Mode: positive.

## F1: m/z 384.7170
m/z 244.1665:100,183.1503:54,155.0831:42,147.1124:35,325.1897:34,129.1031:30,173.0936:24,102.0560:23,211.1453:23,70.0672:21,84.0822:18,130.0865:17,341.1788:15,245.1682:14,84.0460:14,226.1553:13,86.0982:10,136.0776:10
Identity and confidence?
Fragments with one fitting formula: 102.0560 C4H8NO2+. Elutes at 1.4 min.

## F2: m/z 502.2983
m/z 502.2992:100 [precursor],175.1201:21 [C6H15N4O2+],271.1765:16 [C10H21N7O2+•],215.1021:13 [C7H13N5O3+•],158.0928:13 [C6H12N3O2+],187.1462:12 [C9H19N2O2+],86.0987:9,187.1130:9 [C13H15O+],299.1729:7 [C13H23N4O4+],215.1398:7 [C10H19N2O3+],282.1830:6 [C14H24N3O3+],169.0953:6,458.2760:5 [C19H36N7O6+ (C2H4O lost)],186.0853:5,372.2234:5 [C11H30N7O7+],176.1225:4,354.2194:4 [C19H26N6O+•],156.1143:4 [C7H14N3O+]
Annotation?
C21H40N7O7+; most likely C21H39N7O7 as [M+H]+. No structure assigned. (p = 0.78). Elutes at 2.2 min.

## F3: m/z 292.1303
m/z 120.0820:100,136.0762:32,188.0713:14 [C11H10NO2+],186.0918:11 [C12H12NO+],103.0548:10 [C8H7+],146.0611:9 [C9H8NO+],232.0966:8,84.0460:8,91.0573:7,166.0884:7,119.0513:6,131.0506:6 [C9H7O+],130.0530:5,144.0824:4 [C10H10N+],149.0623:4,107.0492:3,121.0849:3,175.1150:3
Best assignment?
Ion formula C14H18N3O4+; adduct and structure open. This scan alone may not settle the call. (p = 0.94). Elutes at 1.6 min.
Possible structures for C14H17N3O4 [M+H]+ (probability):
NC(CO)C(=O)NC(Cc1c[nH]c2ccccc12)C(=O)O 0.30
Trp-Ser, NC(Cc1c[nH]c2ccccc12)C(=O)NC(CO)C(=O)O 0.03
none of these 0.67

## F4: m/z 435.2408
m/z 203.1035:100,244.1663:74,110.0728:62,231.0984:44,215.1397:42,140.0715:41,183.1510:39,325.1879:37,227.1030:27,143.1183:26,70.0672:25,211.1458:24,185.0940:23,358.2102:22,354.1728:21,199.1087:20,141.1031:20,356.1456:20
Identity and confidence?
Fragments with one fitting formula: 141.1031 C7H13N2O+, 140.0715 C7H10NO2+. Elutes at 2.3 min.

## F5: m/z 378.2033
m/z 279.1344:100 [C14H19N2O4+ (C5H9NO lost)],136.0762:33,70.0674:26,129.1014:15,280.1375:15,158.0982:14 [C11H12N+],86.0978:13 [C5H12N+],169.1319:12,130.0873:11 [C6H12NO2+],147.1148:11,102.0585:10,197.1273:10,72.0829:9,218.1496:8,84.0815:8 [C5H10N+],203.1250:8,120.0824:7,129.0655:7
Annotation?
C19H28N3O5+; most likely C19H27N3O5 as [M+H]+. No structure assigned. This scan alone may not settle the call. (p = 0.88). Elutes at 2.2 min.
Possible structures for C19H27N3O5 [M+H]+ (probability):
Val-Pro-Tyr, CC(C)C(N)C(=O)N1CCCC1C(=O)NC(Cc1ccc(O)cc1)C(=O)O 0.38
Val-Tyr-Pro, CC(C)C(N)C(=O)NC(Cc1ccc(O)cc1)C(=O)N1CCCC1C(=O)O 0.06
Pro-Val-Tyr, CC(C)C(NC(=O)C1CCCN1)C(=O)NC(Cc1ccc(O)cc1)C(=O)O 0.03
Pro-Tyr-Val, CC(C)C(NC(=O)C(Cc1ccc(O)cc1)NC(=O)C1CCCN1)C(=O)O 0.03
none of these 0.50

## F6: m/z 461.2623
m/z 197.1297:100 [C10H17N2O2+],214.1562:95 [C10H20N3O2+],229.1186:82 [C10H17N2O4+],203.1033:72 [C8H15N2O4+],196.1452:64 [C10H18N3O+],183.1142:55 [C9H15N2O2+],231.0986:50 [C9H15N2O5+],86.0985:49,129.0682:38,169.1345:25 [C9H17N2O+],187.1444:24 [C9H19N2O2+],224.1402:21 [C11H18N3O2+],215.1400:21 [C10H19N2O3+],213.0878:20 [C9H13N2O4+],242.1506:20 [C11H20N3O3+],118.0864:18 [C5H12NO2+],247.1306:15 [C10H19N2O5+],142.1245:14
Best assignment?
Best ion formula, uncertain: C20H37N4O8+. (p = 0.69). Elutes at 2.3 min.
Possible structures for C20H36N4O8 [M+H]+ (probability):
CC(C)CC(N)C(=O)NC(C(=O)NC(CCC(=O)O)C(=O)NC(C(=O)O)C(C)C)C(C)O (in silico) 0.11
CCC(C)C(N)C(=O)NC(C(=O)NC(CCC(=O)O)C(=O)NC(C(=O)O)C(C)C)C(C)O (in silico) 0.03
none of these 0.86

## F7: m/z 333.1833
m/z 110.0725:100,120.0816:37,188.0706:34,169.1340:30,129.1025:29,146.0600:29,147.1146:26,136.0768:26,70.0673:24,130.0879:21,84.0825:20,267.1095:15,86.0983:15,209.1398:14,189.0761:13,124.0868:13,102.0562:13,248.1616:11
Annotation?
Fragments with one fitting formula: 102.0562 C4H8NO2+. Elutes at 2.4 min.

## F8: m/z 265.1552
m/z 120.0824:100,72.0832:43,110.0727:30,166.0865:20 [C9H12NO2+ (C5H9NO lost)],86.0978:16 [C5H12N+],121.0874:11,130.0870:9 [C6H12NO2+],103.0578:9,131.0499:7 [C9H7O+],73.0885:7,129.1014:7,175.1150:6,136.0778:6,141.1052:5,84.0831:5,122.0742:5
Identity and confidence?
[M+H]+ of C14H20N2O3; a weak lead is Valylphenylalanine, CC(C)C(N)C(=O)NC(Cc1ccccc1)C(=O)O or something close to it. This scan alone may not settle the call. (p = 0.56). Elutes at 2.3 min.
Possible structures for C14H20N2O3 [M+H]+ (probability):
Valylphenylalanine, CC(C)C(N)C(=O)NC(Cc1ccccc1)C(=O)O 0.22
none of these 0.78

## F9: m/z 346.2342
m/z 86.0982:100,199.1813:41 [C11H23N2O+],215.1400:39 [C10H19N2O3+],233.1505:12 [C10H21N2O4+],120.0817:11,102.0570:10,235.1080:7,129.1020:6,147.1134:6 [C6H15N2O2+],130.0876:5 [C6H12NO2+],130.0525:5,87.1021:5,159.0778:5 [C6H11N2O3+],136.0755:5,216.1455:5,104.0541:5,227.1763:4 [C12H23N2O2+],110.0717:4 [C5H8N3+]
Best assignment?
C16H32N3O5+; most likely C16H31N3O5 as [M+H]+. No structure assigned. This scan alone may not settle the call. (p = 0.92). Elutes at 2.4 min.

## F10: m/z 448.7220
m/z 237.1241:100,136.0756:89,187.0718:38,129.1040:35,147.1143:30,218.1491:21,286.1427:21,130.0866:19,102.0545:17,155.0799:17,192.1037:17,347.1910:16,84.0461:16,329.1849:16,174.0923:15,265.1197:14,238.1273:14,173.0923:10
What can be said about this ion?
Fragments with one fitting formula: 173.0923 C7H13N2O3+. Elutes at 1.4 min.

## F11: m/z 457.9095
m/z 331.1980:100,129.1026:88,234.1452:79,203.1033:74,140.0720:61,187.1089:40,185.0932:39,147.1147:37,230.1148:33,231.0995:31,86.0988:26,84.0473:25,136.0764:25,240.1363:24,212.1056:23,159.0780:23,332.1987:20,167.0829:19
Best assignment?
Fragments with one fitting formula: 167.0829 C8H11N2O2+, 140.0720 C7H10NO2+. Elutes at 2.4 min.

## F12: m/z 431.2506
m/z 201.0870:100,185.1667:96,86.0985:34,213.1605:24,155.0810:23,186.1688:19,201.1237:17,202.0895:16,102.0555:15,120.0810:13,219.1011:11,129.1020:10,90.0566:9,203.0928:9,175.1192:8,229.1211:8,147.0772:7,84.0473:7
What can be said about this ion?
C19H35N4O7+; most likely C19H34N4O7 as [M+H]+. No structure assigned. Elutes at 1.7 min.

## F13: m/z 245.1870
m/z 86.0979:100 [C5H12N+],85.0305:20,120.0829:17,132.1017:9 [C6H14NO2+],147.1162:7,84.0839:7,130.0884:7,69.0724:6,141.1055:5,129.1032:5,87.1019:4,110.0245:4 [C5H4NO2+],103.0543:4,144.1026:4,110.0730:4,155.1159:3,113.1078:3,127.0864:3
What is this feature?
C12H25N2O3+; most likely C12H24N2O3 as [M+H]+. No structure assigned. This scan alone may not settle the call. (p = 0.72). Elutes at 2.0 min.

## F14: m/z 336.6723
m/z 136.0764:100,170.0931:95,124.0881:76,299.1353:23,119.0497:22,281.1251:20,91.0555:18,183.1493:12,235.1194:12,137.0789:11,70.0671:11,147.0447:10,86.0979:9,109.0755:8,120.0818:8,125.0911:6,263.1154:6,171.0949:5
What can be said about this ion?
Fragments with one fitting formula: 91.0555 C7H7+. Elutes at 2.3 min.

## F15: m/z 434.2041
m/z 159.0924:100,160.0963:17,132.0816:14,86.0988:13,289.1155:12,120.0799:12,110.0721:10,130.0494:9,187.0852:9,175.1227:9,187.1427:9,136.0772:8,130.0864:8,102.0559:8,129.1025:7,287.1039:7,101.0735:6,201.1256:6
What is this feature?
Fragments with one fitting formula: 159.0924 C10H11N2+, 132.0816 C9H10N+, 110.0721 C5H8N3+, 102.0559 C4H8NO2+. Elutes at 2.2 min.

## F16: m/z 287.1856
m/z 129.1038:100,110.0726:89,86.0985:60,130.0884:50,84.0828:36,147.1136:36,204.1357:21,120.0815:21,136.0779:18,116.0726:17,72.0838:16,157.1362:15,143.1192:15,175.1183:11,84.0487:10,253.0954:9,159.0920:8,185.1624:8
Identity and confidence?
Fragments with one fitting formula: 159.0920 C10H11N2+, 143.1192 C7H15N2O+. Elutes at 2.3 min.

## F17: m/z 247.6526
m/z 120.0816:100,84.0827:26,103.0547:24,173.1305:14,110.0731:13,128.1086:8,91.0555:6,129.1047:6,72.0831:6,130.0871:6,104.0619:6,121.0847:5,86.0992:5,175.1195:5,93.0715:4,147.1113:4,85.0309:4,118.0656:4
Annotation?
No confident match or formula. Elutes at 2.2 min.

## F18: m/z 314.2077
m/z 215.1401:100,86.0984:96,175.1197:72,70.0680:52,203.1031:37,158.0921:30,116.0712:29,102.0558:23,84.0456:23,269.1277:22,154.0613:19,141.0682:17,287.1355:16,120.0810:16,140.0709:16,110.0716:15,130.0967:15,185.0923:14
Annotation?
Best ion formula, uncertain: C15H28N3O4+. Another ion of the same compound would help confirm this. Elutes at 1.5 min.

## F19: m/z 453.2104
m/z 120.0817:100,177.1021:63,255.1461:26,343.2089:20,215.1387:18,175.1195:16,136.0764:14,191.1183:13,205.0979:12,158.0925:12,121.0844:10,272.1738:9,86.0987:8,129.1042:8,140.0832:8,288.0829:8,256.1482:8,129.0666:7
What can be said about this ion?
Fragments with one fitting formula: 129.0666 C5H9N2O2+. Ranked ion formulas (unconfirmed): C19H29N6O7+, score 0.09. Elutes at 2.5 min.

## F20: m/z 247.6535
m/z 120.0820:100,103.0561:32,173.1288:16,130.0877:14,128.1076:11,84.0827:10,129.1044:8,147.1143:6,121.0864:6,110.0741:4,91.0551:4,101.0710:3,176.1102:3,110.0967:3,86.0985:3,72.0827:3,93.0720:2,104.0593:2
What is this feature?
Not annotated. Elutes at 1.7 min.

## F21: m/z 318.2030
m/z 159.1141:100 [C7H15N2O2+],86.0979:24 [C5H12N+],114.0922:16 [C6H12NO+],129.1034:13,110.0717:12 [C5H8N3+],120.0828:10,175.1186:9,70.0673:7,72.0834:7,147.1153:7,136.0777:7,84.0836:6,130.0853:6,158.0937:6 [C6H12N3O2+],141.1017:6,143.1191:6 [C7H15N2O+],160.1199:6,262.1517:4
Best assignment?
C14H28N3O5+; most likely C14H27N3O5 as [M+H]+. No structure assigned. This scan alone may not settle the call. (p = 0.93). Elutes at 2.3 min.
Possible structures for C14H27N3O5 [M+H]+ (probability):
Ser-Val-Leu, CC(C)CC(NC(=O)C(NC(=O)C(N)CO)C(C)C)C(=O)O 0.07
Ser-Val-Ile, CCC(C)C(NC(=O)C(NC(=O)C(N)CO)C(C)C)C(=O)O 0.05
none of these 0.88

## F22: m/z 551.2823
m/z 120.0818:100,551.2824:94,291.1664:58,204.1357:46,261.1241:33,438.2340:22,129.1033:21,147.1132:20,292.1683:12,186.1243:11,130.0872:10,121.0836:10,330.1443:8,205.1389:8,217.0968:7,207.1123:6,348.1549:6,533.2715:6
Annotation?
Fragments with one fitting formula: 147.1132 C6H15N2O2+, 130.0872 C6H12NO2+. Elutes at 2.1 min.

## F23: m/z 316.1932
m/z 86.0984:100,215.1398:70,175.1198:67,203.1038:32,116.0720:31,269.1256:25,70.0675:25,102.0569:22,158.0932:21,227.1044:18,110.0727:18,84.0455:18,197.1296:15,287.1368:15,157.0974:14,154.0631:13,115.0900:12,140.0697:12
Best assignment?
Fragments with one fitting formula: 116.0720 C5H10NO2+, 84.0455 C4H6NO+. Elutes at 1.4 min.

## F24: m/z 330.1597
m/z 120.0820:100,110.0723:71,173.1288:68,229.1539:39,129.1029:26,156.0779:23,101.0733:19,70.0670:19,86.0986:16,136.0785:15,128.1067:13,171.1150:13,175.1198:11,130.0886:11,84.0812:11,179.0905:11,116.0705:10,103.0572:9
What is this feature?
Fragments with one fitting formula: 156.0779 C6H10N3O2+, 84.0812 C5H10N+. Elutes at 2.3 min.

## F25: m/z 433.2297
m/z 189.0879:100 [C7H13N2O4+],217.0819:41,126.0573:22,217.1549:18,171.0787:16,154.0529:15 [C10H6N2+•],201.1241:15 [C9H17N2O3+],110.0722:14 [C5H8N3+],144.0679:13,190.0903:11,102.0570:10,211.1087:9 [C10H15N2O3+],86.0963:9 [C5H12N+],183.1087:9,118.0882:7,159.0936:6 [C10H11N2+],72.0842:6,129.1030:6
What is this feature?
C18H33N4O8+; most likely C18H32N4O8 as [M+H]+. No structure assigned. This scan alone may not settle the call. (p = 0.77). Elutes at 1.4 min.

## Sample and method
Source: Mus musculus
Instrument: impact
Method: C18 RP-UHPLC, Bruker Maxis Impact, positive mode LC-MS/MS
Tags: GNPS, Metabolomics, mus musculus
